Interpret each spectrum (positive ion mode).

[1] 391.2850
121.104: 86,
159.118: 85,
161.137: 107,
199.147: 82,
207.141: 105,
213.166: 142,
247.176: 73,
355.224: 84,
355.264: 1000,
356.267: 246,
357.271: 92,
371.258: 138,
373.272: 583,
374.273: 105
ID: Composition C24H39O4+; not identified further. This scan alone may not settle the call. Observed at 4.5 min.

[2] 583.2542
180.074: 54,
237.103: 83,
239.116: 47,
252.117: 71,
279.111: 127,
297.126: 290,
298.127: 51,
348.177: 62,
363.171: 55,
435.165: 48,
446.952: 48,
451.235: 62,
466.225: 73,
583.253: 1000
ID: Tentative composition C33H35N4O6+. Observed at 4.6 min.

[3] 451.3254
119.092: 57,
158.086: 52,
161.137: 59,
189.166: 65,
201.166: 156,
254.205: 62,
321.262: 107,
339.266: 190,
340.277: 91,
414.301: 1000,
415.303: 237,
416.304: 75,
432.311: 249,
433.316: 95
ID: Tentative composition C26H44NO5+. The selected precursor is its M+1 isotope peak. Observed at 4.7 min.

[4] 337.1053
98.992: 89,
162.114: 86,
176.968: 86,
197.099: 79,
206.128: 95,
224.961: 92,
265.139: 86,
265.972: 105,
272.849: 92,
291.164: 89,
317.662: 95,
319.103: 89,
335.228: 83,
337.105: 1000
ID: Tentative composition C18H18NaO5+. This ion alone may not settle the call. Observed at 4.7 min.

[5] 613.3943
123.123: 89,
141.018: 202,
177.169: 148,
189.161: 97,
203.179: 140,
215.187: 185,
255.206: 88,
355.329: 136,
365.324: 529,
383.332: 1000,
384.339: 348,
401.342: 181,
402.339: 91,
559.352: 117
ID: Likely formula C33H56O10 ([M+H]+, ion C33H57O10+). This scan alone may not settle the call. Observed at 4.8 min.
Chance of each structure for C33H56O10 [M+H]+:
  cholestane-3,7,12,25-tetrol-3-glucuronide, CC(CCCC(C)(C)O)C1CCC2C3C(O)CC4CC(OC5OC(C(=O)O)C(O)C(O)C5O)CCC4(C)C3CC(O)C12C 0.13
  CC(CO)CCCC(C)C1CCC2C3C(O)CC4CC(OC5OC(C(=O)O)C(O)C(O)C5O)CCC4(C)C3CC(O)C12C (in silico) 0.03
  something else 0.84

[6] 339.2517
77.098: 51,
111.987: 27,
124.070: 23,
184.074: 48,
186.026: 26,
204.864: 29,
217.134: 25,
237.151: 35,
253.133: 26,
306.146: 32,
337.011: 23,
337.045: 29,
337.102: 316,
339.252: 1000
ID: Tentative composition C18H36NaO4+. This scan alone may not settle the call. Observed at 4.9 min.

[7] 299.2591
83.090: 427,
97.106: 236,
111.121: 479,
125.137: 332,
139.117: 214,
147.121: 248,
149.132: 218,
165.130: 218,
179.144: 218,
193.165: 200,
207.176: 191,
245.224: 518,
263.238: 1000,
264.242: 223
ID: Composition C18H35O3+; not identified further. Much of the strong signal is not assigned to this ion. Observed at 4.9 min.

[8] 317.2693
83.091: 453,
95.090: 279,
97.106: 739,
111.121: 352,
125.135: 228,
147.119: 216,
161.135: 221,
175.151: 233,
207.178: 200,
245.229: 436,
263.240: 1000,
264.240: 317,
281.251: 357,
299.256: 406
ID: Tentative composition C18H37O4+. This scan alone may not settle the call. Much of the strong signal is not assigned to this ion. Observed at 4.9 min.

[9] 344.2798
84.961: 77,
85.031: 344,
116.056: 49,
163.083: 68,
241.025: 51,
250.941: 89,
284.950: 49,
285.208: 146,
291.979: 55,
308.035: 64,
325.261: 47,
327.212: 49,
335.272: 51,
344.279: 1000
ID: Tentative composition C19H38NO4+. Observed at 5.0 min.

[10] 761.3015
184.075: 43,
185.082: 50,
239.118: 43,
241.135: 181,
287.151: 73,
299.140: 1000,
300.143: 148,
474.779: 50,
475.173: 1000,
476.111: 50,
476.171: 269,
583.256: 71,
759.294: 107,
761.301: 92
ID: Tentatively C=CC1=C(C)C(=Cc2[nH]c(Cc3[nH]c(C=C4NC(=O)C(C)=C4C=C)c(C)c3CCC(=O)O)c(CCC(=O)OC3C(O)OC(C(=O)O)C(O)C3O)c2C)NC1=O or a related isomer (C39H44N4O12, [M+H]+). Likely class: Tetrapyrroles and derivatives. Observed at 5.0 min.
Chance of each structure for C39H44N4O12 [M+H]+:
  Bilirubin glucuronide, C=CC1=C(C)C(=Cc2[nH]c(Cc3[nH]c(C=C4NC(=O)C(C)=C4C=C)c(C)c3CCC(=O)O)c(CCC(=O)OC3OC(C(=O)O)C(O)C(O)C3O)c2C)NC1=O 0.22
  mono(glucosyluronic acid)bilirubin, C=CC1=C(C)C(=Cc2[nH]c(Cc3[nH]c(C=C4NC(=O)C(C)=C4C=C)c(C)c3CCC(=O)OC3OC(C(=O)O)C(O)C(O)C3O)c(CCC(=O)O)c2C)NC1=O 0.13
  C=CC1=C(C)C(=Cc2[nH]c(Cc3[nH]c(C=C4NC(=O)C(C)=C4C=C)c(C)c3CCC(=O)O)c(CCC(=O)OC3C(O)OC(C(=O)O)C(O)C3O)c2C)NC1=O 0.12
  C=CC1=C(C)C(=Cc2[nH]c(Cc3[nH]c(C=C4NC(=O)C(C)=C4C=C)c(C)c3CCC(=O)OC3C(O)C(O)OC(C(=O)O)C3O)c(CCC(=O)O)c2C)NC1=O 0.04
  C=CC1=C(C)C(=Cc2[nH]c(Cc3[nH]c(C=C4NC(=O)C(C)=C4C=C)c(C)c3CCC(=O)O)c(CCC(=O)OC3C(O)C(O)OC(C(=O)O)C3O)c2C)NC1=O 0.03
  something else 0.46

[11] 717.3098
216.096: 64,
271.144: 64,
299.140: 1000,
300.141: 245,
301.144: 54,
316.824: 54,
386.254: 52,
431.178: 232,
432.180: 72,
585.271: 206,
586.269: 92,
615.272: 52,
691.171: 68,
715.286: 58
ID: Tentative composition C38H45N4O10+. This scan alone may not settle the call. Observed at 5.1 min.
Chance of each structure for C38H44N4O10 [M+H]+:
  C=CC1=C(C)C(=Cc2[nH]c(Cc3[nH]c(C=C4NC(=O)C(C)=C4C=C)c(C)c3CCC(=O)O)c(CCC(=O)OC3OCC(O)C(O)C3O)c2C)NC1=O 0.25
  something else 0.75

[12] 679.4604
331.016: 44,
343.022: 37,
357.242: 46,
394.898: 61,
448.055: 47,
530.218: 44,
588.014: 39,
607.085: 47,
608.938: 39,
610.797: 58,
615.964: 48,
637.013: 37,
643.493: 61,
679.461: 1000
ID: Tentative composition C33H68NaO12+. This ion alone may not settle the call. Observed at 5.1 min.

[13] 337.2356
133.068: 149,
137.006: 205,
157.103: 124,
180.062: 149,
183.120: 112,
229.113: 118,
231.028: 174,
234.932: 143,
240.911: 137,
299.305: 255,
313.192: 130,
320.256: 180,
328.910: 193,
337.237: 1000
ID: Tentative composition C20H33O4+. This scan alone may not settle the call. Observed at 5.2 min.

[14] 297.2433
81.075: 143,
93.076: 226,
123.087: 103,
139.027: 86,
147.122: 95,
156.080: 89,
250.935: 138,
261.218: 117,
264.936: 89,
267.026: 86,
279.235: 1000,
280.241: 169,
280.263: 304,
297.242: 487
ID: Composition C18H33O3+; not identified further. Observed at 5.2 min.

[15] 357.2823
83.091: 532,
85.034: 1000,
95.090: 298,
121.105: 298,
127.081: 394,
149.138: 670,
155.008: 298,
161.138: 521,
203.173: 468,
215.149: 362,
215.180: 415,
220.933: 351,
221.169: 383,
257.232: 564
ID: Tentative composition C24H37O2+. This scan alone may not settle the call. Much of the strong signal is not assigned to this ion. Observed at 5.2 min.

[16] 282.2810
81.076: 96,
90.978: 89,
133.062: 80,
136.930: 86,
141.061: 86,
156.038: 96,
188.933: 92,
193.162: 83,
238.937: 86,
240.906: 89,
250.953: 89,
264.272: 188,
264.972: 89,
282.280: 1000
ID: Composition C18H36NO+; not identified further. This scan alone may not settle the call. Observed at 5.4 min.

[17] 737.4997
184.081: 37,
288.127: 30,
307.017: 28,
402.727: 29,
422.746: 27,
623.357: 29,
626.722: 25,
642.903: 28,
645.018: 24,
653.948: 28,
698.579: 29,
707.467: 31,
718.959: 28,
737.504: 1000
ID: Composition C36H74NaO13+; not identified further. This ion alone may not settle the call. Observed at 5.4 min.

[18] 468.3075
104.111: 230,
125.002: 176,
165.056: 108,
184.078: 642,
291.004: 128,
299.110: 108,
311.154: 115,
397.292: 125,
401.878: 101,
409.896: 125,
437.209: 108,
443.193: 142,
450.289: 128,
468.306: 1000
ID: Tentative composition C22H47NO7P+. Much of the strong signal is not assigned to this ion. Observed at 5.5 min.

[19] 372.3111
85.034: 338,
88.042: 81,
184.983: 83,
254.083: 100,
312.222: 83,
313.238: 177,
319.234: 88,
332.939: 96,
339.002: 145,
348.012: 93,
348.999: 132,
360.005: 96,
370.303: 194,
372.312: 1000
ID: Composition C21H42NO4+; not identified further. This scan alone may not settle the call. Observed at 5.5 min.

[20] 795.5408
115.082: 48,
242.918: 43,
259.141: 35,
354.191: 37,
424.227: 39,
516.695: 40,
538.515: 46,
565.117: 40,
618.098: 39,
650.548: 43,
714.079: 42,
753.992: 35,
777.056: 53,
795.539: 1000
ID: Composition C39H80NaO14+; not identified further. This ion alone may not settle the call. Observed at 5.7 min.

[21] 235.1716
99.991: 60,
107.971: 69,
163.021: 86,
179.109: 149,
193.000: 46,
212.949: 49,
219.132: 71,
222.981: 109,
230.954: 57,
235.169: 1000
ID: Tentative composition C15H23O2+. This scan alone may not settle the call. Observed at 5.7 min.

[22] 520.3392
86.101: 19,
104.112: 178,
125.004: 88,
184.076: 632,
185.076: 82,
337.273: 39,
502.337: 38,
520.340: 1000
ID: Tentatively the lipid LPC 18:2 (C26H50NO7P, [M+H]+). This scan alone may not settle the call. Observed at 5.8 min.

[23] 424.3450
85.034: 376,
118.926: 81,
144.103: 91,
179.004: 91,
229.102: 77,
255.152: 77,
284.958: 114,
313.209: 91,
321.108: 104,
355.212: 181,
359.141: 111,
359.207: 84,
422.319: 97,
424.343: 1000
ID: Tentative composition C25H46NO4+. This scan alone may not settle the call. Observed at 5.9 min.

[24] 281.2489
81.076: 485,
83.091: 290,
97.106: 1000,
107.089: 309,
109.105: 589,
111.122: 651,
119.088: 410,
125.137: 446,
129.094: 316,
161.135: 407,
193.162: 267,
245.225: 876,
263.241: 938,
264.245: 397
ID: Composition C18H33O2+; not identified further. This scan alone may not settle the call. Much of the strong signal is not assigned to this ion. Observed at 5.9 min.

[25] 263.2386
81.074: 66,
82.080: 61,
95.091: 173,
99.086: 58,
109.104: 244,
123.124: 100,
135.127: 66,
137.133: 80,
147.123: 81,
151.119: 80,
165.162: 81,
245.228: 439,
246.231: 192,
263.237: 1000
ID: Tentative composition C18H31O+. Observed at 5.9 min.

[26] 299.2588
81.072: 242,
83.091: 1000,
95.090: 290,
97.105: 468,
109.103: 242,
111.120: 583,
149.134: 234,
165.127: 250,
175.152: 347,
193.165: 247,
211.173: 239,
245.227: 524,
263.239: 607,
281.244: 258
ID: Composition C18H35O3+; not identified further. Much of the strong signal is not assigned to this ion. Observed at 6.0 min.

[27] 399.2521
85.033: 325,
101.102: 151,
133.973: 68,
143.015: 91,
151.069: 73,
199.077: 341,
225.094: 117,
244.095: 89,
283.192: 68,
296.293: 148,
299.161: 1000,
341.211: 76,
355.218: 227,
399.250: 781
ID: Likely formula C18H39O7P ([M+H]+, ion C18H40O7P+). Observed at 6.0 min.

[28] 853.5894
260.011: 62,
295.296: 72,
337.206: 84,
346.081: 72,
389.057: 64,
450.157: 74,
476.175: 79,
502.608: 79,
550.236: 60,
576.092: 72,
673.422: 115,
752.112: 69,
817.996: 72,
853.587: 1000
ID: Tentative composition C42H86NaO15+. This ion alone may not settle the call. Observed at 6.0 min.

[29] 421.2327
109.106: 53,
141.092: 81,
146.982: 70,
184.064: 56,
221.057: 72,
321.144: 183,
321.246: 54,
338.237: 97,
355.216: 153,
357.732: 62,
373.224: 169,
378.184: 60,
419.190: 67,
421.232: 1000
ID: [M+Na]+ of C18H39O7P; best candidate, uncertain: Tri(butoxyethyl)phosphate, CCCCOCCOP(=O)(OCCOCCCC)OCCOCCCC. Observed at 6.0 min.

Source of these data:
Sample origin: Homo sapiens
Mass spectrometer: impact
Material: feces
Clinical group: healthy
Extract: ethanol-water (9:1)
Time: day 2
Method: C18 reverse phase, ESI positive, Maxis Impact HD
Project: Malawi Legume Study
MassIVE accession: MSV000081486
